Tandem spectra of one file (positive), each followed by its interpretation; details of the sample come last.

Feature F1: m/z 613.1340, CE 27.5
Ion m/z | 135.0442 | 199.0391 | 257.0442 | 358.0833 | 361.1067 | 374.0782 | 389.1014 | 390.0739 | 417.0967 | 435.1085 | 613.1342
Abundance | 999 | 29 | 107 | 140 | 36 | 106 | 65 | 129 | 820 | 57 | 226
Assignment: Formula candidates: C33H25O12+ (93% of fragment height). If right, neutral C33H24O12, [M+H]+. Under C33H25O12+: fragments: 435.1085 C24H19O8+, 417.0967 C24H17O7+, 389.1014 C23H17O6+, 257.0442 C14H9O5+, 135.0442 C8H7O2+. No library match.

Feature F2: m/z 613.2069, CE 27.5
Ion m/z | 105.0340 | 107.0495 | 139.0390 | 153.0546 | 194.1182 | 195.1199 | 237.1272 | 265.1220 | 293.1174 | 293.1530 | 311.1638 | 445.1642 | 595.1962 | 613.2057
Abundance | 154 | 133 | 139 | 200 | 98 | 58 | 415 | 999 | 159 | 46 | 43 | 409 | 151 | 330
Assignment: Precursor loses H2O to 595.1962. Low-mass fragments fit 153.0546 C8H9O3+, 139.0390 C7H7O3+, 107.0495 C7H7O+. Formula candidates: C34H28F3N4O4+ (98% of fragment height). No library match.

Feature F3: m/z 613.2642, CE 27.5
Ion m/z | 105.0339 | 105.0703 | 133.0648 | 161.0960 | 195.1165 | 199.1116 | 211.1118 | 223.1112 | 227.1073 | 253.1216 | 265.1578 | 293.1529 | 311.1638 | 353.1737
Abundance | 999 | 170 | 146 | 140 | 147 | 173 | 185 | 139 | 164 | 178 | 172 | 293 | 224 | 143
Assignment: C33H41O11+; most likely C33H40O11 as [M+H]+. No structure assigned. Estimated probability 0.81.
Peak assignments: 311.1638 C20H23O3+; 293.1529 C20H21O2+; 253.1216 C17H17O2+; 227.1073 C15H15O2+; 223.1112 C16H15O+; 211.1118 C15H15O+; 199.1116 C14H15O+; 195.1165 C15H15+; 161.0960 C11H13O+; 133.0648 C9H9O+; 105.0703 C8H9+; 105.0339 C7H5O+

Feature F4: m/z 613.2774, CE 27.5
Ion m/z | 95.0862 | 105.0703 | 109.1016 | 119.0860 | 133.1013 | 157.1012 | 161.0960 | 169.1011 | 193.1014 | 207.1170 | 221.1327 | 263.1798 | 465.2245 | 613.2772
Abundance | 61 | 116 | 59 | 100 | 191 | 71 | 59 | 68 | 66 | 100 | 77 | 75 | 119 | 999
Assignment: Low-mass fragments fit 169.1011 C13H13+, 157.1012 C12H13+, 133.1013 C10H13+, 119.0860 C9H11+, 109.1016 C8H13+, 105.0703 C8H9+. Formula candidates: C35H42NaO8+ (87% of fragment height). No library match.

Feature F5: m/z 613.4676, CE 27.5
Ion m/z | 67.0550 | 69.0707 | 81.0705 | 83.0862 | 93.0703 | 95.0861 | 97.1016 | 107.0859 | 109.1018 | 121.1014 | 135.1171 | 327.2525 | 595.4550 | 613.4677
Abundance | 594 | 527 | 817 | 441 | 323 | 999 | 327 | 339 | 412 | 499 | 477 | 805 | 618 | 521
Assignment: Low-mass fragments fit 135.1171 C10H15+, 121.1014 C9H13+, 109.1018 C8H13+, 107.0859 C8H11+, 97.1016 C7H13+, 95.0861 C7H11+, 93.0703 C7H9+. Formula: undetermined. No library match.

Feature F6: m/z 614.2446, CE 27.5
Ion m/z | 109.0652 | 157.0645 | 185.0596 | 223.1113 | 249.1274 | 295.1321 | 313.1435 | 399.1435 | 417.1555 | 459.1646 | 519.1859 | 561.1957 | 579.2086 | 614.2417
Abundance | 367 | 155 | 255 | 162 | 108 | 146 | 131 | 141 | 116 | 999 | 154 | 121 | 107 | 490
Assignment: Best ion formula, uncertain: C28H40NO14+. Estimated probability 0.64.
Peak assignments: 614.2417 C28H40NO14+ precursor; 579.2086 C28H35O13+ (loss of H2O + NH3); 561.1957 C28H33O12+ (loss of 2 H2O + NH3); 519.1859 C26H31O11+ (loss of C2H9NO3); 417.1555 C22H25O8+; 313.1435 C19H21O4+; 249.1274 C18H17O+; 223.1113 C16H15O+; 185.0596 C12H9O2+; 157.0645 C11H9O+; 109.0652 C7H9O+

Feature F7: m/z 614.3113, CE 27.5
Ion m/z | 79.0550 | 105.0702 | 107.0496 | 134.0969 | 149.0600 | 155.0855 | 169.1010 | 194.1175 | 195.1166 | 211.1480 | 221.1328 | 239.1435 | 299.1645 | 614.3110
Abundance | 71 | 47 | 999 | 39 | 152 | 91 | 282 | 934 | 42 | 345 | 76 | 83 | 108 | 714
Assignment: Formula candidates: C37H44NO7+ (89% of fragment height). Under C37H44NO7+: fragments: 299.1645 C19H23O3+, 239.1435 C17H19O+, 221.1328 C17H17+, 211.1480 C16H19+, 195.1166 C15H15+, 194.1175 C11H16NO2+, 169.1010 C13H13+, 155.0855 C12H11+, 149.0600 C9H9O2+, 107.0496 C7H7O+, 105.0702 C8H9+, 79.0550 C6H7+. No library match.

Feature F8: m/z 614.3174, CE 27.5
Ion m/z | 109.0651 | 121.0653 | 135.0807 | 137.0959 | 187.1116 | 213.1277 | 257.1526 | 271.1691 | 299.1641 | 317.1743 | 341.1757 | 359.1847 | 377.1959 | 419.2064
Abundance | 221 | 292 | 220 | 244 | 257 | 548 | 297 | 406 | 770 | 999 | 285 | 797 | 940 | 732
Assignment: Best ion formula, uncertain: C30H48NO12+. Estimated probability 0.82.
Peak assignments: 419.2064 C23H31O7+; 377.1959 C21H29O6+; 359.1847 C21H27O5+; 317.1743 C19H25O4+; 299.1641 C19H23O3+; 271.1691 C18H23O2+; 213.1277 C15H17O+; 187.1116 C13H15O+; 137.0959 C9H13O+; 135.0807 C9H11O+; 121.0653 C8H9O+; 109.0651 C7H9O+

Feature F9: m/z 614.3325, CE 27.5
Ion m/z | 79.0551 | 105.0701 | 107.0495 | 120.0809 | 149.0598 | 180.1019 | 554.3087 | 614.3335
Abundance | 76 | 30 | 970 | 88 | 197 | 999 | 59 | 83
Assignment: Low-mass fragments fit 120.0809 C8H10N+, 107.0495 C7H7O+. Formula: undetermined. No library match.

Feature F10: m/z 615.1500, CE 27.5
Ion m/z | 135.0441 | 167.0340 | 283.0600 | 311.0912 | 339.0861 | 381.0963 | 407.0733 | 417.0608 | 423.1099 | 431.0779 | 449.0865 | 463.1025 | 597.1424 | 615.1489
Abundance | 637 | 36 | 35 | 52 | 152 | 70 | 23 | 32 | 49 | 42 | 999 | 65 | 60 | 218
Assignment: C33H27O12+; most likely C33H26O12 as [M+H]+. No structure assigned. Estimated probability 0.79.
Peak assignments: 615.1489 C33H27O12+ precursor; 463.1025 C25H19O9+; 449.0865 C24H17O9+; 381.0963 C21H17O7+; 339.0861 C19H15O6+; 311.0912 C18H15O5+; 135.0441 C8H7O2+

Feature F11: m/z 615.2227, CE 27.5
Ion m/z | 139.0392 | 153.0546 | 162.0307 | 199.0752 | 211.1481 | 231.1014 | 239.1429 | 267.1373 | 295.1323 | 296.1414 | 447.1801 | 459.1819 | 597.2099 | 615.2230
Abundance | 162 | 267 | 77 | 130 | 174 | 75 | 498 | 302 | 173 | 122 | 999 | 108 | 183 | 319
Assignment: Best ion formula, uncertain: C35H35O10+. Estimated probability 0.79.
Peak assignments: 615.2230 C35H35O10+ precursor; 459.1819 C28H27O6+; 447.1801 C27H27O6+; 296.1414 C19H20O3+•; 295.1323 C19H19O3+; 267.1373 C18H19O2+; 239.1429 C17H19O+; 231.1014 C14H15O3+; 211.1481 C16H19+; 199.0752 C13H11O2+; 153.0546 C8H9O3+; 139.0392 C7H7O3+

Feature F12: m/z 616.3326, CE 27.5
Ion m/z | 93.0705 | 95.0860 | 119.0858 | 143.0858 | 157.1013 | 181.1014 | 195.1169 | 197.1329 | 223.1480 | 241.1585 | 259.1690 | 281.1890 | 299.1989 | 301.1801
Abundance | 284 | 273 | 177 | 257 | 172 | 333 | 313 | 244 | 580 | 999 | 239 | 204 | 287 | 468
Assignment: Low-mass fragments fit 157.1013 C12H13+, 143.0858 C11H11+, 119.0858 C9H11+, 95.0860 C7H11+. Formula: undetermined. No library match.

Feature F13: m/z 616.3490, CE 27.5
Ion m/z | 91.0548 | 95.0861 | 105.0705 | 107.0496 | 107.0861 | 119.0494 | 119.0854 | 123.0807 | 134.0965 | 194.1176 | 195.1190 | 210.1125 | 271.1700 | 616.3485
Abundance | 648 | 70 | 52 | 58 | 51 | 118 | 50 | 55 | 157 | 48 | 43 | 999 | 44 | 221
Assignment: Low-mass fragments fit 134.0965 C9H12N+, 123.0807 C8H11O+, 107.0861 C8H11+, 107.0496 C7H7O+, 91.0548 C7H7+. Formula candidates: C34H50NO9+ (88% of fragment height). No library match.

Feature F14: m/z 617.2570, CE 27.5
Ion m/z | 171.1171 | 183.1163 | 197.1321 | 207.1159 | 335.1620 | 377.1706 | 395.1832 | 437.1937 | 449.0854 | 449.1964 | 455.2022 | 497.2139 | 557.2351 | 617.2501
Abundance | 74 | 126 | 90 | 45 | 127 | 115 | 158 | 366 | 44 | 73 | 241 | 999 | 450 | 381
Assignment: [M+Na]+ of C30H42O12; a weak lead is 20-Deacetyltaxachitriene A, CC(=O)OC1=C(C)C(OC(C)=O)CC(O)C(CO)=CC(OC(C)=O)C2CC(OC(C)=O)C(C)=C(C1OC(C)=O)C2(C)C or something close to it. Estimated probability 0.50.
Peak assignments: 617.2501 C30H42NaO12+ precursor; 557.2351 C28H38NaO10+ (loss of C2H4O2); 497.2139 C26H34NaO8+; 449.1964 C27H29O6+; 437.1937 C24H30NaO6+; 395.1832 C22H28NaO5+; 335.1620 C20H24NaO3+; 197.1321 C15H17+; 183.1163 C14H15+; 171.1171 C13H15+

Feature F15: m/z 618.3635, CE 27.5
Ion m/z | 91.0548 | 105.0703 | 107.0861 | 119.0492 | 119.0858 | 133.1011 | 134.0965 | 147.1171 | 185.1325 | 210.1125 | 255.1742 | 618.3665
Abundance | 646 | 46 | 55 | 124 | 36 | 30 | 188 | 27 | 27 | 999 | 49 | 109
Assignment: Formula candidates: C34H52NO9+ (93% of fragment height). Under C34H52NO9+: fragments: 255.1742 C18H23O+, 210.1125 C11H16NO3+, 119.0492 C8H7O+, 107.0861 C8H11+, 105.0703 C8H9+, 91.0548 C7H7+. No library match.

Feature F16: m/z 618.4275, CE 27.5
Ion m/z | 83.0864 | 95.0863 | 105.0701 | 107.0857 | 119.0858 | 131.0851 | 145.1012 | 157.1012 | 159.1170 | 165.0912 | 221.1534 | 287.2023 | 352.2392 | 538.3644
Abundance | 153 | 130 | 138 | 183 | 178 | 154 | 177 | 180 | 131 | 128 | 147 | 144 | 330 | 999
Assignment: Low-mass fragments fit 165.0912 C10H13O2+, 159.1170 C12H15+, 157.1012 C12H13+, 145.1012 C11H13+, 119.0858 C9H11+, 107.0857 C8H11+, 105.0701 C8H9+. Formula: undetermined. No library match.

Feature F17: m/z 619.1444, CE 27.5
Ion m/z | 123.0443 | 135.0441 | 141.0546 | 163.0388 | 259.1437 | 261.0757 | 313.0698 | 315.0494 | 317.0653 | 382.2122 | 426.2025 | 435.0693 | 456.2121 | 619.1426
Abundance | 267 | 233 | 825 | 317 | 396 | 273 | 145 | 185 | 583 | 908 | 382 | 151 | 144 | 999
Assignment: Low-mass fragments fit 141.0546 C7H9O3+, 123.0443 C7H7O2+. Formula: undetermined. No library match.

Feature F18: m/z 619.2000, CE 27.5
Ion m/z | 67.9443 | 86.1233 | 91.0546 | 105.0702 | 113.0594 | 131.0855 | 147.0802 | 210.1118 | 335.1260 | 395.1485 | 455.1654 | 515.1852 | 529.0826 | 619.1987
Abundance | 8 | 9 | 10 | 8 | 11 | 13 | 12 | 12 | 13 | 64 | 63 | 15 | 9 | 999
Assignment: Best ion formula, uncertain: C28H36NaO14+. Estimated probability 0.77.
Peak assignments: 619.1987 C28H36NaO14+ precursor; 395.1485 C23H23O6+; 335.1260 C19H20NaO4+; 147.0802 C10H11O+; 131.0855 C10H11+; 113.0594 C6H9O2+; 105.0702 C8H9+; 91.0546 C7H7+

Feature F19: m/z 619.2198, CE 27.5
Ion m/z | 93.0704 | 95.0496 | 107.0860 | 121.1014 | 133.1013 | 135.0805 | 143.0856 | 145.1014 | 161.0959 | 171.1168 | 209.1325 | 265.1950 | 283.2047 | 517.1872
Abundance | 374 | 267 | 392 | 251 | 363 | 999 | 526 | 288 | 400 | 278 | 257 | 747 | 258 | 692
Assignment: Low-mass fragments fit 171.1168 C13H15+, 161.0959 C11H13O+, 145.1014 C11H13+, 143.0856 C11H11+, 135.0805 C9H11O+, 133.1013 C10H13+, 121.1014 C9H13+, 107.0860 C8H11+, 95.0496 C6H7O+, 93.0704 C7H9+. Formula: undetermined. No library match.

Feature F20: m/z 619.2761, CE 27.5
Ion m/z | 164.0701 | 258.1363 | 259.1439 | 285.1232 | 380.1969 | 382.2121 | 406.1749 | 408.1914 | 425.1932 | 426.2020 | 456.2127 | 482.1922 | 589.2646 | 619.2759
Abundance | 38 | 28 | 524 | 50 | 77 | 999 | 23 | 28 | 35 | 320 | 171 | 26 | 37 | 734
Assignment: Best ion formula, uncertain: C33H39N4O8+. Estimated probability 0.51.
Peak assignments: 619.2759 C33H39N4O8+ precursor; 456.2127 C24H30N3O6+; 426.2020 C23H28N3O5+; 382.2121 C22H28N3O3+; 380.1969 C22H26N3O3+; 285.1232 C16H17N2O3+; 259.1439 C15H19N2O2+

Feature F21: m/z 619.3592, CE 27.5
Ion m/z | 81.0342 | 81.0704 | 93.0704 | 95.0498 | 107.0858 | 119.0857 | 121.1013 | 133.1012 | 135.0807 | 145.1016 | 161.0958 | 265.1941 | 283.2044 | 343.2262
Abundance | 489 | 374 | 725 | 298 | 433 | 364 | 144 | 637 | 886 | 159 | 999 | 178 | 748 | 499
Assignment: Low-mass fragments fit 161.0958 C11H13O+, 145.1016 C11H13+, 135.0807 C9H11O+, 133.1012 C10H13+, 121.1013 C9H13+, 119.0857 C9H11+, 107.0858 C8H11+, 93.0704 C7H9+, 81.0704 C6H9+. Formula: undetermined. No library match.

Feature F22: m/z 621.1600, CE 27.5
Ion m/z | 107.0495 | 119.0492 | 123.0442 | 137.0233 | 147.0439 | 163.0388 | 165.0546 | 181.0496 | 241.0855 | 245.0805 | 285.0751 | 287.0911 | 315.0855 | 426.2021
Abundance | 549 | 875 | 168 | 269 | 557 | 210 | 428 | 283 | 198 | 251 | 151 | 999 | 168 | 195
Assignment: C32H29O13+; most likely C32H28O13 as [M+H]+. No structure assigned. Estimated probability 0.70.
Peak assignments: 287.0911 C16H15O5+; 285.0751 C16H13O5+; 245.0805 C14H13O4+; 241.0855 C15H13O3+; 181.0496 C9H9O4+; 165.0546 C9H9O3+; 163.0388 C9H7O3+; 147.0439 C9H7O2+; 137.0233 C7H5O3+; 123.0442 C7H7O2+; 119.0492 C8H7O+; 107.0495 C7H7O+

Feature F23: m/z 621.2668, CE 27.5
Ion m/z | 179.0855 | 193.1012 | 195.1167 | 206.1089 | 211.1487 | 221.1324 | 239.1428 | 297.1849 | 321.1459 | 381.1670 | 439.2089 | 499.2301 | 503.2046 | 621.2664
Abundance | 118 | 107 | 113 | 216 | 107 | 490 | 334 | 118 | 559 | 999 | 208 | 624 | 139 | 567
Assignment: Best ion formula, uncertain: C33H42NaO10+. Likely class: Prenol lipids. Estimated probability 0.58.
Peak assignments: 621.2664 C33H42NaO10+ precursor; 503.2046 C28H32NaO7+; 499.2301 C26H36NaO8+; 439.2089 C24H32NaO6+; 381.1670 C21H26NaO5+; 321.1459 C19H22NaO3+; 297.1849 C20H25O2+; 239.1428 C17H19O+; 221.1324 C17H17+; 211.1487 C16H19+; 206.1089 C16H14+•; 195.1167 C15H15+; 193.1012 C15H13+; 179.0855 C14H11+

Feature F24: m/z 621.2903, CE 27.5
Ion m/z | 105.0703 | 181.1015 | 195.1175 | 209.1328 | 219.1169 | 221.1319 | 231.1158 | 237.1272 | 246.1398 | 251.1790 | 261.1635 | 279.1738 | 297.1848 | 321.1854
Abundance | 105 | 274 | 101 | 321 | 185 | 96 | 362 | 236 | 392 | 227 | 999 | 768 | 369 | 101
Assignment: C32H45O12+; most likely C32H44O12 as [M+H]+. No structure assigned. Estimated probability 0.72.
Peak assignments: 321.1854 C22H25O2+; 297.1848 C20H25O2+; 279.1738 C20H23O+; 261.1635 C20H21+; 251.1790 C19H23+; 246.1398 C19H18+•; 237.1272 C17H17O+; 221.1319 C17H17+; 219.1169 C17H15+; 209.1328 C16H17+; 195.1175 C15H15+; 181.1015 C14H13+; 105.0703 C8H9+

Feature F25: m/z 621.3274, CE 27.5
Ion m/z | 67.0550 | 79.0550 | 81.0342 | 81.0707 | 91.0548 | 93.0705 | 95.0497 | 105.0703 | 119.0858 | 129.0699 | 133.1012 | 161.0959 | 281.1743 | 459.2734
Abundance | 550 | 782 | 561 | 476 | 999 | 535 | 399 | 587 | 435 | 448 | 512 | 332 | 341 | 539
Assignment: Best ion formula, uncertain: C33H49O11+. Estimated probability 0.56.
Peak assignments: 459.2734 C27H39O6+; 281.1743 C16H25O4+; 161.0959 C11H13O+; 133.1012 C10H13+; 129.0699 C10H9+; 119.0858 C9H11+; 105.0703 C8H9+; 95.0497 C6H7O+; 93.0705 C7H9+; 91.0548 C7H7+; 81.0707 C6H9+; 81.0342 C5H5O+; 79.0550 C6H7+; 67.0550 C5H7+

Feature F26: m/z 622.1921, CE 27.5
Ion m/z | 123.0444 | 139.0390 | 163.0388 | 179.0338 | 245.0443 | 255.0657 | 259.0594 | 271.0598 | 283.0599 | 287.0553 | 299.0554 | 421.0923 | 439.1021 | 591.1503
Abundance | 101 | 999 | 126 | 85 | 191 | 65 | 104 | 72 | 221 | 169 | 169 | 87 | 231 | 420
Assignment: C32H32NO12+; most likely C32H28O12 as [M+NH4]+. No structure assigned. Estimated probability 0.85.
Peak assignments: 591.1503 C31H27O12+ (loss of CH5N); 439.1021 C23H19O9+; 421.0923 C23H17O8+; 299.0554 C16H11O6+; 287.0553 C15H11O6+; 283.0599 C16H11O5+; 271.0598 C15H11O5+; 259.0594 C14H11O5+; 255.0657 C15H11O4+; 245.0443 C13H9O5+; 179.0338 C9H7O4+; 163.0388 C9H7O3+; 139.0390 C7H7O3+; 123.0444 C7H7O2+

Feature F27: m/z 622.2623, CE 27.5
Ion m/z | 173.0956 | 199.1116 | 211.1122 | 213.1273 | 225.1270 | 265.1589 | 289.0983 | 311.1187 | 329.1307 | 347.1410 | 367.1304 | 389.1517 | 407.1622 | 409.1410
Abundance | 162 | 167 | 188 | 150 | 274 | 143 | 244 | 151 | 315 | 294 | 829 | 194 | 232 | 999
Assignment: Formula: undetermined. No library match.

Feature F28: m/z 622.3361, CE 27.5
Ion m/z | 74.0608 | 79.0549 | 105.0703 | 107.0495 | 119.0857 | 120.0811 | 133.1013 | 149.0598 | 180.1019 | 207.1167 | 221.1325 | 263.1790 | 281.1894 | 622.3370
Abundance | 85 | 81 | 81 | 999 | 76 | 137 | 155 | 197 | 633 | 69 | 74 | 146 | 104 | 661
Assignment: C36H48NO8+; most likely C36H47NO8 as [M+H]+. No structure assigned. Estimated probability 0.85.
Peak assignments: 622.3370 C36H48NO8+ precursor; 281.1894 C20H25O+; 263.1790 C20H23+; 221.1325 C17H17+; 207.1167 C16H15+; 180.1019 C10H14NO2+; 149.0598 C9H9O2+; 133.1013 C10H13+; 120.0811 C8H10N+; 119.0857 C9H11+; 107.0495 C7H7O+; 105.0703 C8H9+; 79.0549 C6H7+; 74.0608 C3H8NO+

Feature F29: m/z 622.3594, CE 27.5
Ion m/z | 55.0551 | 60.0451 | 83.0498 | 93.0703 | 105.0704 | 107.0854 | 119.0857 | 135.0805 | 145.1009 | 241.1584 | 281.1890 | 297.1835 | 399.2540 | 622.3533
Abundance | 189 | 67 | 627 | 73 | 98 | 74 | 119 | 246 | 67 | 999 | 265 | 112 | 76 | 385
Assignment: Low-mass fragments fit 145.1009 C11H13+, 135.0805 C9H11O+, 119.0857 C9H11+, 107.0854 C8H11+, 105.0704 C8H9+, 93.0703 C7H9+. Formula: undetermined. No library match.

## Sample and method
Organism listed for the study: Taxus wallichiana var. chinensis
Instrument: Q Exactive
Title: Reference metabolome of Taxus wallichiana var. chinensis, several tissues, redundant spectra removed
